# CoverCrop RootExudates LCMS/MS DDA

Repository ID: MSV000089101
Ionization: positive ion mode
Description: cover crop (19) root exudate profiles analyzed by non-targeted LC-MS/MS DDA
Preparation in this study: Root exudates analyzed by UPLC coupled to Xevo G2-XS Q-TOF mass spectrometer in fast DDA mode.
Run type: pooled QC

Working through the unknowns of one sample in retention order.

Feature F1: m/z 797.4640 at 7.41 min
[141.0177,47] C6H5O4+
[145.0527,34]
[159.0285,48] C6H7O5+
[163.0620,123]
[177.1648,28]
[177.1738,39]
[189.1630,41] C14H21+
[217.1953,66] C16H25+
[247.2059,59] C17H27O+
[321.0808,41] C12H17O10+
[339.0885,40] C19H15O6+
[383.3420,31]
[405.3610,73] C23H49O5+
[423.3629,885] C30H47O+
[424.3653,136]
[441.3732,1000] C30H49O2+
[442.3778,215]
[581.3881,36]
[599.3950,179]
[600.3918,63]
[600.4085,52]
[797.4661,77] precursor
Assignment: Tentatively Soyasaponin III, CC1(C)CC(O)C2(C)CCC3(C)C(=CCC4C5(C)CCC(OC6OC(C(=O)O)C(O)C(O)C6OC6OC(CO)C(O)C(O)C6O)C(C)(CO)C5CCC43C)C2C1 or a related isomer (C42H68O14, [M+H]+).
Chance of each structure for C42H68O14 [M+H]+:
- Soyasaponin III, CC1(C)CC(O)C2(C)CCC3(C)C(=CCC4C5(C)CCC(OC6OC(C(=O)O)C(O)C(O)C6OC6OC(CO)C(O)C(O)C6O)C(C)(CO)C5CCC43C)C2C1 (0.64)
- CC1(C)CC2C3=CCC4C5(C)CCC(OC6OC(C(=O)O)C(O)C(O)C6OC6OC(CO)C(O)C(O)C6O)C(C)(CO)C5CCC4(C)C3(C)CCC2(C)CC1O (0.07)
- other (0.29)

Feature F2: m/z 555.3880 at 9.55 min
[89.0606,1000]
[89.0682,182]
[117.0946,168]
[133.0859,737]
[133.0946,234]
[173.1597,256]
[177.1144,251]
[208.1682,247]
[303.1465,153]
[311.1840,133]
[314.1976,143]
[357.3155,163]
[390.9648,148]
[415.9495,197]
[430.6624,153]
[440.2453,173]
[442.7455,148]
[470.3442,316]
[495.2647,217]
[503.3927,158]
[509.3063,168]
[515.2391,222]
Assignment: Tentative composition C31H55O8+. This scan alone may not settle the call.

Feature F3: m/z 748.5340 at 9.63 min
[73.0640,71] C4H9O+
[89.0617,489]
[122.0510,87]
[133.0880,1000]
[141.1633,146] C10H21+
[161.1200,118]
[177.1097,241]
[177.1177,169]
[184.0770,106] C12H10NO+
[221.1339,80] C17H17+
[221.1461,166]
[229.2088,78]
[265.1669,103]
[273.2399,194] C16H33O3+
[309.1817,131]
[309.2004,169]
[355.2411,102] C27H31+
[591.3470,124]
[591.3721,123]
[639.6212,136]
[731.5157,481] C36H75O14+ (loss of NH3)
[732.5164,410] C35H74NO14+ (loss of CH4)
Assignment: Tentative composition C36H78NO14+. This scan alone may not settle the call.

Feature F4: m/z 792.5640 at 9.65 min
[87.0435,45] C4H7O2+
[89.0609,65] C4H9O2+
[133.0855,285] C6H13O3+
[133.0960,69]
[141.1681,59]
[175.1058,53]
[177.1130,143] C8H17O4+
[219.1322,48]
[221.1430,141]
[265.1643,38] C12H25O6+
[267.1740,34] C19H23O+
[273.2477,55]
[448.4051,44]
[516.1660,62]
[606.1501,43]
[612.9619,44]
[635.3812,74] C28H59O15+ (loss of C10H23N)
[636.3854,68] C27H58NO15+ (loss of C11H24)
[672.3370,42]
[775.5390,219] C38H79O15+ (loss of NH3)
[776.5429,150] C37H78NO15+ (loss of CH4)
[792.5685,1000] precursor
Assignment: Tentative composition C38H82NO15+. This scan alone may not settle the call.

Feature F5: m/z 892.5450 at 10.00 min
[89.0601,54]
[105.0755,50]
[133.0827,87]
[133.0901,61]
[177.1117,85]
[177.1211,74]
[225.1254,78] C16H17O+
[373.2209,214] C19H33O7+
[415.2373,49]
[417.2338,76] C17H37O11+
[460.2429,74] C18H38NO12+
[533.3245,58]
[545.3396,135]
[567.2646,49] C25H43O14+
[623.1401,53]
[667.6782,61]
[716.9809,53]
[771.4450,65] C40H67O14+ (loss of C8H11N)
[771.4634,114] C44H67O11+ (loss of C4H11NO3)
[875.5132,208] C48H75O14+ (loss of NH3)
[876.5250,230]
[892.5509,1000] precursor
Assignment: Tentative composition C48H78NO14+. Another ion of the same compound would help confirm this.

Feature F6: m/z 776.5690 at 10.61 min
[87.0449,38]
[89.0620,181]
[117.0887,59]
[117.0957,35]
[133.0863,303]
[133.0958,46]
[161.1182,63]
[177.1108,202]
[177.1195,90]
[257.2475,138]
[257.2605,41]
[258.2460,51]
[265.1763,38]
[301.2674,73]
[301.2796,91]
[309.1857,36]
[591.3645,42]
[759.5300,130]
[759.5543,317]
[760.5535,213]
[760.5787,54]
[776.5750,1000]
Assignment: Ion C38H82NO14+, likely [M+NH4]+ of C38H78O14; structure open.

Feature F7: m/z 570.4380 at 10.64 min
[73.0648,106] C4H9O+
[85.0986,88]
[85.1113,110]
[89.0615,406]
[99.1206,146]
[107.9696,68]
[117.0920,178] C6H13O2+
[125.1371,117]
[127.1517,214]
[133.0875,1000]
[177.1105,345]
[183.2116,90] C13H27+
[223.1599,86]
[239.1592,124]
[271.2609,149] C17H35O2+
[313.9165,74]
[316.3060,122]
[371.2317,126]
[401.1599,79]
[460.2290,81]
[553.4314,81]
[556.3223,144]
Assignment: Tentative composition C32H60NO7+.

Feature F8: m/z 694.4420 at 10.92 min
[111.0810,58] C7H11O+
[184.0756,470] C12H10NO+
[184.1243,31]
[185.0685,31]
[185.0759,111]
[197.1257,41]
[239.0042,30]
[272.7930,33]
[292.2081,30] C21H26N+
[333.2035,30] C20H29O4+
[339.1870,30]
[352.2405,31]
[361.2030,44] C21H29O5+
[366.2410,33]
[385.1814,56]
[446.1380,31]
[617.1964,41]
[618.9936,44]
[653.4139,39] C36H62O8P+ (loss of C2H3N)
[657.8569,41]
[659.3745,38]
[694.4417,1000] precursor
Assignment: A weak lead: PC 30:6, C38H64NO8P, [M+H]+.

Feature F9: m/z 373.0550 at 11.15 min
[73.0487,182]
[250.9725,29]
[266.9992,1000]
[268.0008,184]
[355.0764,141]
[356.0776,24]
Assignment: Reads as siloxane background ion.

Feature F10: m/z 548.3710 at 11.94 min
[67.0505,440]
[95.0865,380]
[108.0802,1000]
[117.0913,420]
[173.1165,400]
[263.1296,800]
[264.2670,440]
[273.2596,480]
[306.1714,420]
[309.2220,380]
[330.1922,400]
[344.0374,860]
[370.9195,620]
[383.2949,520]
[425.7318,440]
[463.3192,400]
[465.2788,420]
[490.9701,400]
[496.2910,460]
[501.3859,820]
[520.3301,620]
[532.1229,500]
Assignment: Tentative composition C28H55NO7P+.

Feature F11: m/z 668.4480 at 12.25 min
[157.0802,84]
[175.1044,88]
[175.1382,103]
[207.1703,96] C9H23N2O3+
[210.1486,155] C12H20NO2+
[228.1559,80]
[246.1821,84] C11H24N3O3+
[283.2658,1000] C18H35O2+
[284.2626,84]
[311.2956,362] C20H39O2+
[312.2798,80]
[312.2983,175]
[313.2954,80]
[395.3150,111]
[404.2464,103] C23H34NO5+
[458.3820,103]
[482.2110,207]
[533.3104,88]
[549.4846,100]
[549.5040,183]
[633.4611,96]
[668.4439,139] precursor
Assignment: Tentatively Enniatin A1, CCC(C)C1C(=O)OC(C(C)C)C(=O)N(C)C(C(C)CC)C(=O)OC(C(C)C)C(=O)N(C)C(C(C)C)C(=O)OC(C(C)C)C(=O)N1C or a related isomer (C35H61N3O9, [M+H]+).
Chance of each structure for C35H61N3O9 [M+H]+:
- Enniatin A1, CCC(C)C1C(=O)OC(C(C)C)C(=O)N(C)C(C(C)CC)C(=O)OC(C(C)C)C(=O)N(C)C(C(C)C)C(=O)OC(C(C)C)C(=O)N1C (0.31)
- Enniatin E, CCC(C)C1C(=O)OC(C(C)C)C(=O)N(C)C(C(C)C)C(=O)OC(C(C)C)C(=O)N(C)C(CC(C)C)C(=O)OC(C(C)C)C(=O)N1C (0.08)
- Enniatin G, CC(C)CC1C(=O)OC(C(C)C)C(=O)N(C)C(C(C)C)C(=O)OC(C(C)C)C(=O)N(C)C(CC(C)C)C(=O)OC(C(C)C)C(=O)N1C (0.04)
- Enniatin I, CCC(C)C1OC(=O)C(C(C)C)N(C)C(=O)C(C(C)C)OC(=O)C(C(C)C)N(C)C(=O)C(C(C)CC)OC(=O)C(C(C)C)N(C)C1=O (0.03)
- other (0.54)

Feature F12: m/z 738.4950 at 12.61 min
[120.9670,56] C2H2O4P+
[164.0095,254]
[265.2662,15]
[291.1966,18] C18H27O3+
[456.2569,22]
[484.3062,22] C22H47NO8P+
[573.4716,19]
[576.5162,50]
[577.3633,19] C31H55NaO6P+ (loss of C8H19NO2)
[597.4818,215] C37H66NaO4+ (loss of C2H8NO4P)
[597.4996,86]
[597.5243,18] C38H70NaO3+ (loss of CH4NO5P)
[598.4893,97] C33H70NNaO4P+ (loss of C6H4O4)
[598.5518,16] C38H73NNaO2+ (loss of CHO6P)
[615.4937,41]
[615.5116,27]
[670.0814,17]
[695.4555,281] C37H69NaO8P+ (loss of C2H5N)
[696.4420,22]
[696.4769,46]
[716.3863,16]
[738.5023,1000] precursor
Assignment: A weak lead: PE 34:2, C39H74NO8P, [M+Na]+.

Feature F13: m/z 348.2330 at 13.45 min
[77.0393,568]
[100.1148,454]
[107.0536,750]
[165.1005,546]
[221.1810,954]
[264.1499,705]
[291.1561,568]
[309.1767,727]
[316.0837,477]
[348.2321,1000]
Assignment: Tentative composition C24H30NO+.

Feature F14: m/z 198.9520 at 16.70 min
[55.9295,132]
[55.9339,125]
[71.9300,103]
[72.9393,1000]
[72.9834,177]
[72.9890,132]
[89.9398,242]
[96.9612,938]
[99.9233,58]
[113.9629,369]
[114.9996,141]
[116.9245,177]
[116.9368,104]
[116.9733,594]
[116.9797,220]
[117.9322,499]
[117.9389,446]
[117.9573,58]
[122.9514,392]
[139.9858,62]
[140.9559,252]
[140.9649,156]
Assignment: Reads as inorganic or metal-containing ion.
